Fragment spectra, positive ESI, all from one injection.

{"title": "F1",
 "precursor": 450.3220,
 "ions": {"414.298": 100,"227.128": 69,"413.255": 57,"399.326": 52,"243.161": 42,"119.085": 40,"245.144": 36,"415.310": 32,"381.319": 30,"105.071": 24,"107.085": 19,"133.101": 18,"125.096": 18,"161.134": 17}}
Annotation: Fragments: 243.161 C13H23O4+, 227.128 C12H19O4+, 119.085 C9H11+. Ion formula probably C26H44NO5+. Elutes at 4.1 min.

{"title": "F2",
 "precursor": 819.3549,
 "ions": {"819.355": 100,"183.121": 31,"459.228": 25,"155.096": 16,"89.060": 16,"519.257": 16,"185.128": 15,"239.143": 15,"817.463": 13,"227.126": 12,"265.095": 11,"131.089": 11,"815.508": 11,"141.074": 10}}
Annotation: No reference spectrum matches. Formula: undetermined. Small ions: 89.060 C4H9O2+. Commonly read as 89.060 (polyethylene glycol unit), though other structures fit. Elutes at 5.1 min.

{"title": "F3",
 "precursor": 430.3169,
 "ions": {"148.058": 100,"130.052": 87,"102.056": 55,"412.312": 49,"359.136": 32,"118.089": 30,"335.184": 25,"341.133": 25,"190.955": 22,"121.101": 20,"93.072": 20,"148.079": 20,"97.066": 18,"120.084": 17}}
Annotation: Fragments: 121.101 C9H13+, 102.056 C4H8NO2+, 97.066 C6H9O+. The ion is C23H44NO6+. Much of the strong signal is not assigned to this ion. Elutes at 5.0 min.

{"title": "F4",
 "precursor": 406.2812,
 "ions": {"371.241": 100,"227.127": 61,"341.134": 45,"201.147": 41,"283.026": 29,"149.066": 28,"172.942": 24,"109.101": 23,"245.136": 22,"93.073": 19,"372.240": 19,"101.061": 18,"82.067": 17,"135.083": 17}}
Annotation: Ion formula probably C20H40NO7+. This ion alone may not settle the call. Much of the strong signal is not assigned to this ion. Elutes at 4.9 min.

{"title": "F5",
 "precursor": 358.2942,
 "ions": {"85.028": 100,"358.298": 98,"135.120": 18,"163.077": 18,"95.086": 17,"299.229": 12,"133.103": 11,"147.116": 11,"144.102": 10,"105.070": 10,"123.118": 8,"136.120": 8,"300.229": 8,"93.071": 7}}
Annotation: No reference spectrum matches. Formula: undetermined. Small ions: 105.070 C8H9+, 95.086 C7H11+, 85.028 C4H5O2+. Elutes at 4.4 min.

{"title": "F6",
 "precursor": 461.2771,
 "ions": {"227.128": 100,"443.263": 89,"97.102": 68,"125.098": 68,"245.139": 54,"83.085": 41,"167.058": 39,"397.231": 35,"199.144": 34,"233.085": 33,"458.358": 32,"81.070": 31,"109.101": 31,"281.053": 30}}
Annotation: The ion is C23H41O9+. This scan alone may not settle the call. Much of the strong signal is not assigned to this ion. Elutes at 4.6 min.

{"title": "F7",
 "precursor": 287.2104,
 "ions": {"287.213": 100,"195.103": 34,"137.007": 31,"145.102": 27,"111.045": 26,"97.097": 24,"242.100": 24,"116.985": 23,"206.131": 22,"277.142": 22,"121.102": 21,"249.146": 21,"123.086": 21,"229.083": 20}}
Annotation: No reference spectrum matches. Formula: undetermined. Small ions: 121.102 C9H13+. Elutes at 4.7 min.

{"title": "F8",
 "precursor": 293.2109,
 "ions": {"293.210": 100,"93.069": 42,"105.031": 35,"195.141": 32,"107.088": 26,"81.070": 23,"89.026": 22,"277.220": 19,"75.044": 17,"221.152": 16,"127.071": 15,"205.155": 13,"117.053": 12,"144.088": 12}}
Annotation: Ion formula probably C16H30NaO3+. This ion alone may not settle the call. Elutes at 5.4 min.

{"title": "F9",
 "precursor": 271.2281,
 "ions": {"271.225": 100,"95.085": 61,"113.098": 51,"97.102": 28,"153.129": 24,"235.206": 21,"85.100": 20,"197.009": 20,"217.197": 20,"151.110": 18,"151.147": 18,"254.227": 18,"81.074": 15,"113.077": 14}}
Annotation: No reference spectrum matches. Formula: undetermined. Mass differences fit 2 H2O to 235.206, 3 H2O to 217.197. Small ions: 97.102 C7H13+, 95.085 C7H11+. Elutes at 5.4 min.

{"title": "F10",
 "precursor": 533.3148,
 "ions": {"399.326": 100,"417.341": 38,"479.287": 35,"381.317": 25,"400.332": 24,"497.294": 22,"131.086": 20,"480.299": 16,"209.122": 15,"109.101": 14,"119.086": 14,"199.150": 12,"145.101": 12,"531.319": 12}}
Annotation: Ion formula probably C27H49O8S+. This scan alone may not settle the call. Elutes at 3.8 min.

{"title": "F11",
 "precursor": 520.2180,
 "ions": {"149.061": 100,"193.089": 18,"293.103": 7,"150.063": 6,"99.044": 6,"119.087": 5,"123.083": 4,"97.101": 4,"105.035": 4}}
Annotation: Ion C26H34NO10+, likely [M+NH4]+ of C26H30O10; structure open. Likely class: Benzene and substituted derivatives. This scan alone may not settle the call. Estimated probability 0.90. Elutes at 4.9 min.
Chance of each structure for C26H30O10 [M+NH4]+: O=C(CCC(=O)OCCOCCOC(=O)c1ccccc1)OCCOCCOC(=O)c1ccccc1 (in silico) (21%); none of these (79%)

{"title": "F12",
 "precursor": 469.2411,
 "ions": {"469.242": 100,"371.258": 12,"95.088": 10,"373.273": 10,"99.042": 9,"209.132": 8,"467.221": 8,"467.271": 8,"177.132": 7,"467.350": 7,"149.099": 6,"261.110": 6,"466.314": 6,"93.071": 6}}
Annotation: Ion formula probably C22H38NaO9+. This ion alone may not settle the call. Elutes at 3.8 min.

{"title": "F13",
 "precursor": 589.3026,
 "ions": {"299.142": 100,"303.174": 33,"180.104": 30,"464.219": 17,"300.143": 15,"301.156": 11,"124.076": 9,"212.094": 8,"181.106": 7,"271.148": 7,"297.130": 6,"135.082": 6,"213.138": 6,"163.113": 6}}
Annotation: Fragments: 464.219 C26H30N3O5+, 303.174 C22H23O+, 301.156 C17H21N2O3+, 124.076 C7H10NO+. [M+H]+ of C33H40N4O6; a weak lead is C=CC1=C(C)C(Cc2[nH]c(Cc3[nH]c(C=C4NC(=O)C(C)=C4CC)c(C)c3CCC(=O)O)c(CCC(=O)O)c2C)NC1=O or something close to it. Likely class: Tetrapyrroles and derivatives. Estimated probability 0.50. Elutes at 5.4 min.

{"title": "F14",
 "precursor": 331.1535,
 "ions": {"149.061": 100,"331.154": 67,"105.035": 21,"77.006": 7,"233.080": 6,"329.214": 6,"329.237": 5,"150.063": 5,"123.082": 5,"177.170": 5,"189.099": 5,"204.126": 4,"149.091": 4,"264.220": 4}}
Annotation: Ion formula probably C17H24NaO5+. This scan alone may not settle the call. Estimated probability 0.74. Elutes at 5.2 min.

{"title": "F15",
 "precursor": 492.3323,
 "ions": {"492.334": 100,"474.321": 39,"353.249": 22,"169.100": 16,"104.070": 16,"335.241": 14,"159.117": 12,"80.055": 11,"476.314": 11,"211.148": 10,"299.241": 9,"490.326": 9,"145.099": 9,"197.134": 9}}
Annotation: The ion is C28H46NO6+. This scan alone may not settle the call. Elutes at 3.4 min.

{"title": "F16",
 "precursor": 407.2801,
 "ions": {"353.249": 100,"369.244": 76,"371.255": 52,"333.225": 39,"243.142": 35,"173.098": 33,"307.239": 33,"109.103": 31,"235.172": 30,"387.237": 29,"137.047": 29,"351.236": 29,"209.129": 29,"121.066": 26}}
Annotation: [M+H]+ of C24H38O5; a weak lead is 7-Ketodeoxycholic acid, CC(CCC(=O)O)C1CCC2C3C(=O)CC4CC(O)CCC4(C)C3CC(O)C12C or something close to it. Elutes at 3.8 min.

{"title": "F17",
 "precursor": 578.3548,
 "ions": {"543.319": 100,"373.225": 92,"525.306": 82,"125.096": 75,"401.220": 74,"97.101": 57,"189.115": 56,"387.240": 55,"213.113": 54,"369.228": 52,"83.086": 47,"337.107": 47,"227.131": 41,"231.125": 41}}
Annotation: The ion is C28H52NO11+. This scan alone may not settle the call. Estimated probability 0.93. Elutes at 4.3 min.

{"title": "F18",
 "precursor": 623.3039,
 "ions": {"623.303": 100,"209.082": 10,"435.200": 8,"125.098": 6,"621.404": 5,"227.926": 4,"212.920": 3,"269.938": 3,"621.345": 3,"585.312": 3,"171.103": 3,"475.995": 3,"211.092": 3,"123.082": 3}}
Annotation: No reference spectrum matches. Formula: undetermined. Small ions: 171.103 C9H15O3+. Elutes at 4.4 min.

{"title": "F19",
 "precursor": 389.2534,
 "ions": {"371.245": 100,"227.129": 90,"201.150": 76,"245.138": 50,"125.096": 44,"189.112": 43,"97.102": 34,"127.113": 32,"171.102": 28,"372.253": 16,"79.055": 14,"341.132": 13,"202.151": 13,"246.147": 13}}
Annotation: Ion formula probably C20H37O7+. Elutes at 4.9 min.

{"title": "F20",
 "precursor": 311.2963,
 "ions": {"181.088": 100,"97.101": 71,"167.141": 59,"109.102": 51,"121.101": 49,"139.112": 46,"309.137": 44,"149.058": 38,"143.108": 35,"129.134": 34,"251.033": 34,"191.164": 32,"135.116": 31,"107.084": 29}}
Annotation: Peaks explained: 121.101 C9H13+, 109.102 C8H13+, 97.101 C7H13+. Ion formula probably C20H39O2+. Much of the strong signal is not assigned to this ion. Elutes at 6.6 min.

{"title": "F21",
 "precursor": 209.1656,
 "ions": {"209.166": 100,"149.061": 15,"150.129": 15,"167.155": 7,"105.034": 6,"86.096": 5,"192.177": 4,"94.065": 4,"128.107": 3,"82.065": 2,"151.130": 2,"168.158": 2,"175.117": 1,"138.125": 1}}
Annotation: Ion formula probably C12H21N2O+. The call may need more than this one scan. Estimated probability 0.82. Elutes at 3.4 min.

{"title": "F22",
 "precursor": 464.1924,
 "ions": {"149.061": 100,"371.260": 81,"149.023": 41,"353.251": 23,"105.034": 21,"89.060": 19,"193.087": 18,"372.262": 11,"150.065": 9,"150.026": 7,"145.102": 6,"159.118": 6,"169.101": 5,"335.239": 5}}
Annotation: Ion C23H30NO9+, likely [M+NH4]+ of C23H26O9; structure open. Likely class: Benzene and substituted derivatives. This scan alone may not settle the call. Estimated probability 0.87. Elutes at 3.9 min.
Chance of each structure for C23H26O9 [M+NH4]+: O=C(OCCOCCOC(=O)c1ccccc1C(=O)OCCOCCO)c1ccccc1 (in silico) (18%); none of these (82%)

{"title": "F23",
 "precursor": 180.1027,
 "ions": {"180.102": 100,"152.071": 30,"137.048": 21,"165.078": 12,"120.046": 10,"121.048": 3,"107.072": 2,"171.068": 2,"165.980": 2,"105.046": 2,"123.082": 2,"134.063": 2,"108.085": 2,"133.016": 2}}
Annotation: Tentatively ethyl 4-(methylamino)benzoate, CCOC(=O)c1ccc(NC)cc1 (C10H13NO2, [M+H]+). Likely class: Benzene and substituted derivatives. This scan alone may not settle the call. Estimated probability 0.56. Elutes at 3.8 min.
Chance of each structure for C10H13NO2 [M+H]+: ethyl 4-(methylamino)benzoate, CCOC(=O)c1ccc(NC)cc1 (56%); none of these (44%)

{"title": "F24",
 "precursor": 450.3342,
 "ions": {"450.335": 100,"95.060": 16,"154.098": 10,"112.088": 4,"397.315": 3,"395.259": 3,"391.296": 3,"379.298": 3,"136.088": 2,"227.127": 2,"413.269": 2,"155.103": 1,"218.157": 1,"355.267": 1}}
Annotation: Assigned ions: 391.296 C23H39N2O3+, 154.098 C7H12N3O+, 95.060 C5H7N2+. Ion formula probably C25H44N3O4+. Estimated probability 0.67. Elutes at 3.8 min.

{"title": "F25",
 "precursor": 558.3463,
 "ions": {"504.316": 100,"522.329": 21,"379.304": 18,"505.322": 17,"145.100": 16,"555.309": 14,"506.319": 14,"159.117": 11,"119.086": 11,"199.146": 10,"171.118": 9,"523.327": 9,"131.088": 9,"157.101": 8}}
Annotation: Peaks explained: 522.329 C29H48NO5S+, 504.316 C29H46NO4S+. Ion C29H52NO7S+, likely [M+H]+ of C29H51NO7S; structure open. Likely class: Steroids and steroid derivatives. Estimated probability 0.80. Elutes at 3.9 min.
Chance of each structure for C29H51NO7S [M+H]+: CC(CCCC(C)C1CCC2C3C(O)CC4CC(O)CCC4(C)C3CC(O)C12C)C(=O)NCCS(=O)(=O)O (40%); CC(CCCC(C)C1CCC2C3C(O)CC4CC(O)CC(O)C4(C)C3CCC12C)C(=O)NCCS(=O)(=O)O (6%); none of these (54%)

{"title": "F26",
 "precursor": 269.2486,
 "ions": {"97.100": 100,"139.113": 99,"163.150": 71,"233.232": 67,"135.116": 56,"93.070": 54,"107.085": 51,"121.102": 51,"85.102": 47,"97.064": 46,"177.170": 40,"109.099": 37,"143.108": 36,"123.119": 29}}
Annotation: Fragments: 143.108 C8H15O2+, 121.102 C9H13+, 107.085 C8H11+, 93.070 C7H9+, 85.102 C6H13+. The ion is C17H33O2+. Elutes at 5.6 min.

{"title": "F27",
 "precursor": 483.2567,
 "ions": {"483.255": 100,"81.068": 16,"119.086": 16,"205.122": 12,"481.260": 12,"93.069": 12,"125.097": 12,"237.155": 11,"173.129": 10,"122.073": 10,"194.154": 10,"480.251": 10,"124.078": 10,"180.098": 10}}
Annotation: Ion formula probably C23H40NaO9+. This ion alone may not settle the call. Elutes at 4.5 min.

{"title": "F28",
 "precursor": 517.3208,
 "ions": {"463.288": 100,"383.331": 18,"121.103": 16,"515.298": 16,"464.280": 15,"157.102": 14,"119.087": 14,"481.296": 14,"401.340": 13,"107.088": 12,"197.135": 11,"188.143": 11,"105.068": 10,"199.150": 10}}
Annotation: Fragments: 463.288 C27H43O4S+, 157.102 C12H13+. Ion formula probably C27H49O7S+. Elutes at 4.4 min.

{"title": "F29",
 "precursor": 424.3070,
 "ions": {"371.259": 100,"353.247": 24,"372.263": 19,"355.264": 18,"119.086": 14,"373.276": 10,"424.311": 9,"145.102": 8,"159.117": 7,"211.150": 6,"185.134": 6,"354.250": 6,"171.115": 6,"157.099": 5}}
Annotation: Fragment formulas: 371.259 C24H35O3+, 353.247 C24H33O2+. Likely 3-Dehydrocholic acid, CC(CCC(=O)O)C1CCC2C3C(O)CC4CC(=O)CCC4(C)C3CC(O)C12C or a close isomer (C24H38O5, [M+NH4]+). Likely class: Steroids and steroid derivatives. Estimated probability 0.84. Elutes at 3.9 min.
Chance of each structure for C24H38O5 [M+NH4]+: 3-Dehydrocholic acid, CC(CCC(=O)O)C1CCC2C3C(O)CC4CC(=O)CCC4(C)C3CC(O)C12C (37%); none of these (63%)

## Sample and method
Organism: Homo sapiens
Mass spectrometer: maXis
Clinical group: rotavirus vaccine non-responder
Cesarean delivery: No
Extract: 90% ethanol
Treatment: antibiotic use: <1 week
Material: stool
Study: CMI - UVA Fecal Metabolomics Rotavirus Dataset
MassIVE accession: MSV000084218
